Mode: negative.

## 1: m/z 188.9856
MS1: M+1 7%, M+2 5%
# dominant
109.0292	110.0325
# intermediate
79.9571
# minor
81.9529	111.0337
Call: Likely formula C6H6O5S ([M-H]-, ion C6H5O5S-). Some main peaks are unassigned, so the spectrum may be mixed. Retention time: 3.8 min. CE 35.

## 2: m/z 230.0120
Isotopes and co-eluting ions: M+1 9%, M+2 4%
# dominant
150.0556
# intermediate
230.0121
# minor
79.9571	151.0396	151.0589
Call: Likely Paracetamol sulfate, CC(=O)Nc1ccc(OS(=O)(=O)O)cc1 (C8H9NO5S, [M-H]-). Confidence 0.86. Retention time: 3.8 min. CE 35.
Chance of each structure for C8H9NO5S [M-H]-: Paracetamol sulfate, CC(=O)Nc1ccc(OS(=O)(=O)O)cc1 0.86 | something else 0.14
Peaks: 150.0556 C8H8NO2- (piece *Oc1ccc(NC(C)=O)cc1) | 151.0396 C8H7O3- (HNO2S lost) | 230.0121 C8H8NO5S- (precursor)

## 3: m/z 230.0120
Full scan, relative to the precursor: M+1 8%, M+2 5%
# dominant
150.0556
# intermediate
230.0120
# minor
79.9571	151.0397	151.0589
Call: Likely Paracetamol sulfate, CC(=O)Nc1ccc(OS(=O)(=O)O)cc1 (C8H9NO5S, [M-H]-). Confidence 0.86. Retention time: 3.8 min. CE 35.
Chance of each structure for C8H9NO5S [M-H]-: Paracetamol sulfate, CC(=O)Nc1ccc(OS(=O)(=O)O)cc1 0.86 | something else 0.14
Peaks: 150.0556 C8H8NO2- (piece *Oc1ccc(NC(C)=O)cc1) | 151.0397 C8H7O3- (HNO2S lost) | 230.0120 C8H8NO5S- (precursor)

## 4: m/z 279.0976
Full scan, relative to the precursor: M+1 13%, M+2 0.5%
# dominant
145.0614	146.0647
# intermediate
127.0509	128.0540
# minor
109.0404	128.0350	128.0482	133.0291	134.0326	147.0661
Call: Tentatively 3-hydroxyphenylacetoylglutamine, NC(=O)CCC(NC(=O)Cc1cccc(O)c1)C(=O)O or a related isomer (C13H16N2O5, [M-H]-). Likely class: Carboxylic acids and derivatives. Confidence 0.51. Retention time: 3.8 min. CE 35.
Chance of each structure for C13H16N2O5 [M-H]-: 3-hydroxyphenylacetoylglutamine, NC(=O)CCC(NC(=O)Cc1cccc(O)c1)C(=O)O 0.12 | NC(=O)CCC(NC(=O)Cc1ccc(O)cc1)C(=O)O (in silico) 0.04 | something else 0.84
Peaks: 127.0509 C5H7N2O2- | 128.0350 C5H6NO3- | 145.0614 C5H9N2O3-

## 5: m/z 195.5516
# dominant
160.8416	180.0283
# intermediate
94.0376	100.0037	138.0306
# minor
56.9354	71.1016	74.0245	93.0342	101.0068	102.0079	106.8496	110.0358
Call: No annotation. Retention time: 3.8 min. CE 35.

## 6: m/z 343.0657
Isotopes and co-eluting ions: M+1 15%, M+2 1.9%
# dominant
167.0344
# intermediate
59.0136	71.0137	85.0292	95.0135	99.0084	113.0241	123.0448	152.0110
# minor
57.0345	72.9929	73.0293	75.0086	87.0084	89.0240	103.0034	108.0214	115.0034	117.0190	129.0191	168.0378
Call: Tentatively Vanillic acid glucuronide, COc1cc(C(=O)OC2OC(C(=O)O)C(O)C(O)C2O)ccc1O or a related isomer (C14H16O10, [M-H]-). Confidence 0.52. Retention time: 3.8 min. CE 35.
Peaks: 59.0136 C2H3O2- | 71.0137 C3H3O2- | 75.0086 C2H3O3- | 85.0292 C4H5O2- | 87.0084 C3H3O3- | 89.0240 C3H5O3- | 95.0135 C5H3O2- | 99.0084 C4H3O3- | 113.0241 C5H5O3- | 117.0190 C4H5O4- | 123.0448 C7H7O2- | 152.0110 C7H4O4-• | 167.0344 C8H7O4-

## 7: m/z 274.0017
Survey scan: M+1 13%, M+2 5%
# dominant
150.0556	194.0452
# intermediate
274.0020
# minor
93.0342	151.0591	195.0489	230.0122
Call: Likely 4-Hydroxyhippuric acid sulfate, O=C(O)CNC(=O)c1cccc(OS(=O)(=O)O)c1 or a close isomer (C9H9NO7S, [M-H]-). Likely class: Carboxylic acids and derivatives. Confidence 0.81. Retention time: 3.8 min. CE 35.
Chance of each structure for C9H9NO7S [M-H]-: 4-Hydroxyhippuric acid sulfate, O=C(O)CNC(=O)c1cccc(OS(=O)(=O)O)c1 0.47 | something else 0.53
Peaks: 150.0556 C8H8NO2- | 194.0452 C9H8NO4- (SO3 lost) | 230.0122 C8H8NO5S- (CO2 lost) | 274.0020 C9H8NO7S- (precursor)

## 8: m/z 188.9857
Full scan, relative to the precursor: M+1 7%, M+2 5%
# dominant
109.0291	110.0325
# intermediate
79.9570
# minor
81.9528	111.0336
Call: Likely formula C6H6O5S ([M-H]-, ion C6H5O5S-). Some main peaks are unassigned, so the spectrum may be mixed. Retention time: 3.8 min. CE 35.

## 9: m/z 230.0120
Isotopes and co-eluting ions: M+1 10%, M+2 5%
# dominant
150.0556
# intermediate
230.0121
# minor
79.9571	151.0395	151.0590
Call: Likely Paracetamol sulfate, CC(=O)Nc1ccc(OS(=O)(=O)O)cc1 (C8H9NO5S, [M-H]-). Confidence 0.86. Retention time: 3.8 min. CE 35.
Chance of each structure for C8H9NO5S [M-H]-: Paracetamol sulfate, CC(=O)Nc1ccc(OS(=O)(=O)O)cc1 0.86 | something else 0.14
Peaks: 150.0556 C8H8NO2- (piece *Oc1ccc(NC(C)=O)cc1) | 230.0121 C8H8NO5S- (precursor)

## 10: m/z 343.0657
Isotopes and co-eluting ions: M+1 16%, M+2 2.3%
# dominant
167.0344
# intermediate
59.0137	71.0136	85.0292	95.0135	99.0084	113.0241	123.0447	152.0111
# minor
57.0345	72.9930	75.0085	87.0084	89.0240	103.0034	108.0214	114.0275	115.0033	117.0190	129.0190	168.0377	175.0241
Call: Tentatively Vanillic acid glucuronide, COc1cc(C(=O)OC2OC(C(=O)O)C(O)C(O)C2O)ccc1O or a related isomer (C14H16O10, [M-H]-). Confidence 0.52. Retention time: 3.8 min. CE 35.
Peaks: 59.0137 C2H3O2- | 71.0136 C3H3O2- | 75.0085 C2H3O3- | 85.0292 C4H5O2- | 87.0084 C3H3O3- | 89.0240 C3H5O3- | 95.0135 C5H3O2- | 99.0084 C4H3O3- | 103.0034 C3H3O4- | 113.0241 C5H5O3- | 115.0033 C4H3O4- | 117.0190 C4H5O4- | 123.0447 C7H7O2- | 129.0190 C5H5O4- | 152.0111 C7H4O4-• | 167.0344 C8H7O4-

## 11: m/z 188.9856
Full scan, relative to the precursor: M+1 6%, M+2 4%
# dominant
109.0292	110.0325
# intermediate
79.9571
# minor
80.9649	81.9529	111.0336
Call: Likely formula C6H6O5S ([M-H]-, ion C6H5O5S-). Some main peaks are unassigned, so the spectrum may be mixed. Retention time: 3.8 min. CE 35.

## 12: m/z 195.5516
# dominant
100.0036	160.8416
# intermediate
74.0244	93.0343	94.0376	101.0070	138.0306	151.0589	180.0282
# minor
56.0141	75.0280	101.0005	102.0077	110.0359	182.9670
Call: No annotation. Retention time: 3.8 min. CE 35.

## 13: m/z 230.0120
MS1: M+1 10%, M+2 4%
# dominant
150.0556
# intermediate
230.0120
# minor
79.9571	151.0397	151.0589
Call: Likely Paracetamol sulfate, CC(=O)Nc1ccc(OS(=O)(=O)O)cc1 (C8H9NO5S, [M-H]-). Confidence 0.86. Retention time: 3.8 min. CE 35.
Chance of each structure for C8H9NO5S [M-H]-: Paracetamol sulfate, CC(=O)Nc1ccc(OS(=O)(=O)O)cc1 0.86 | something else 0.14
Peaks: 150.0556 C8H8NO2- (piece *Oc1ccc(NC(C)=O)cc1) | 151.0397 C8H7O3- (HNO2S lost) | 230.0120 C8H8NO5S- (precursor)

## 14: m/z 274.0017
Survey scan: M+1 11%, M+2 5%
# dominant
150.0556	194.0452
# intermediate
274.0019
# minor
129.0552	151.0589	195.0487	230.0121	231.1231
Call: Likely 4-Hydroxyhippuric acid sulfate, O=C(O)CNC(=O)c1cccc(OS(=O)(=O)O)c1 or a close isomer (C9H9NO7S, [M-H]-). Likely class: Carboxylic acids and derivatives. Confidence 0.81. Retention time: 3.8 min. CE 35.
Chance of each structure for C9H9NO7S [M-H]-: 4-Hydroxyhippuric acid sulfate, O=C(O)CNC(=O)c1cccc(OS(=O)(=O)O)c1 0.47 | something else 0.53
Peaks: 150.0556 C8H8NO2- | 194.0452 C9H8NO4- (SO3 lost) | 230.0121 C8H8NO5S- (CO2 lost) | 274.0019 C9H8NO7S- (precursor)

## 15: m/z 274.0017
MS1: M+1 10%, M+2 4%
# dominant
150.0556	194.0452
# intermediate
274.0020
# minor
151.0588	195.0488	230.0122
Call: Likely 4-Hydroxyhippuric acid sulfate, O=C(O)CNC(=O)c1cccc(OS(=O)(=O)O)c1 or a close isomer (C9H9NO7S, [M-H]-). Likely class: Carboxylic acids and derivatives. Confidence 0.81. Retention time: 3.8 min. CE 35.
Chance of each structure for C9H9NO7S [M-H]-: 4-Hydroxyhippuric acid sulfate, O=C(O)CNC(=O)c1cccc(OS(=O)(=O)O)c1 0.47 | something else 0.53
Peaks: 150.0556 C8H8NO2- | 194.0452 C9H8NO4- (SO3 lost) | 230.0122 C8H8NO5S- (CO2 lost) | 274.0020 C9H8NO7S- (precursor)

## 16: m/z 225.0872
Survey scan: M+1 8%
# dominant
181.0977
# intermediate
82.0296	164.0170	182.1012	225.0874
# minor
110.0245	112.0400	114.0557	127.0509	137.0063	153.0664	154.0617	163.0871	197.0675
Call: Likely PyroGlu-Pro, O=C1CCC(C(=O)N2CCCC2C(=O)O)N1 or a close isomer (C10H14N2O4, [M-H]-). Likely class: Carboxylic acids and derivatives. Confidence 0.84. Retention time: 3.8 min. CE 35.
Chance of each structure for C10H14N2O4 [M-H]-: PyroGlu-Pro, O=C1CCC(C(=O)N2CCCC2C(=O)O)N1 0.84 | CC1NC(C(=O)N2CCCC2C(=O)O)=CO1 0.05 | something else 0.11
Peaks: 82.0296 C4H4NO- | 112.0400 C5H6NO2- | 127.0509 C5H7N2O2- (C5H6O2 lost) | 181.0977 C9H13N2O2- (CO2 lost) | 225.0874 C10H13N2O4- (precursor)

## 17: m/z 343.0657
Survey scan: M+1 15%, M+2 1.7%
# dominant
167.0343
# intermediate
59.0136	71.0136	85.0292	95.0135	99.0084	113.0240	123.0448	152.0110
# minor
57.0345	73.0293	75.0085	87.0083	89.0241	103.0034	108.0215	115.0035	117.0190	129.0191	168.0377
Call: Tentatively Vanillic acid glucuronide, COc1cc(C(=O)OC2OC(C(=O)O)C(O)C(O)C2O)ccc1O or a related isomer (C14H16O10, [M-H]-). Confidence 0.52. Retention time: 3.8 min. CE 35.
Peaks: 57.0345 C3H5O- | 59.0136 C2H3O2- | 71.0136 C3H3O2- | 75.0085 C2H3O3- | 85.0292 C4H5O2- | 87.0083 C3H3O3- | 89.0241 C3H5O3- | 95.0135 C5H3O2- | 99.0084 C4H3O3- | 113.0240 C5H5O3- | 115.0035 C4H3O4- | 117.0190 C4H5O4- | 123.0448 C7H7O2- | 129.0191 C5H5O4- | 152.0110 C7H4O4-• | 167.0343 C8H7O4-

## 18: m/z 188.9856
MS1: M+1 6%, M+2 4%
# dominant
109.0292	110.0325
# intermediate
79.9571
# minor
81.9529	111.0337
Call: Likely formula C6H6O5S ([M-H]-, ion C6H5O5S-). Some main peaks are unassigned, so the spectrum may be mixed. Retention time: 3.8 min. CE 35.

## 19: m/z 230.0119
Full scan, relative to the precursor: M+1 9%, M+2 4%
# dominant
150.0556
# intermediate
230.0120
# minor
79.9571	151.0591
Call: Likely Paracetamol sulfate, CC(=O)Nc1ccc(OS(=O)(=O)O)cc1 (C8H9NO5S, [M-H]-). Confidence 0.86. Retention time: 3.8 min. CE 35.
Chance of each structure for C8H9NO5S [M-H]-: Paracetamol sulfate, CC(=O)Nc1ccc(OS(=O)(=O)O)cc1 0.86 | something else 0.14
Peaks: 150.0556 C8H8NO2- (piece *Oc1ccc(NC(C)=O)cc1) | 230.0120 C8H8NO5S- (precursor)

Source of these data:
Mass spectrometer: Thermo Orbitrap Exploris 480
Run details: run type: pooled QC; chromatography: Reversed phase; ACQUITY UPLC HSS C18 (100 x 2.1mm,1.8um); material: Urine; sample source: Solvent Mixture
Dataset: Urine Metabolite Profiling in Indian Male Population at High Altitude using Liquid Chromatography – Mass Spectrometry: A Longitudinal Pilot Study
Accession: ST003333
